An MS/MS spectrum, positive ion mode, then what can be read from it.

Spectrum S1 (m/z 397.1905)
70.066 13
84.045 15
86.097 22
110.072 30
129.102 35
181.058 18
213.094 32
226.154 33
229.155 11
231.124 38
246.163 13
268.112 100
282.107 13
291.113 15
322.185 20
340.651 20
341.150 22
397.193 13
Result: Low-mass fragments fit 86.097 C5H12N+, 84.045 C4H6NO+, 70.066 C4H8N+. No confident formula. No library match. It comes off at 4.0 min.

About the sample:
Source given for the study: food metagenome
Mass spectrometer: maXis
Preparation in this study: Standard ethanol extraction of food; C18 reversed-phase UHPLC; Bruker maXis Impact qTOF, positive polarity LC-MS/MS.
Study design: Untargeted LC-MS/MS metabolomics of a plate of diverse food items from the Global FoodOmics project. Samples are different foods extracted with ethanol, with solvent blanks and standard mixes run between them.
Run details: extract: ethanol; method: C18 UHPLC, positive mode, maXis Impact
Dataset: GFOP - Food - plate25 complex mixed
Keywords: GFOP, Food, complex
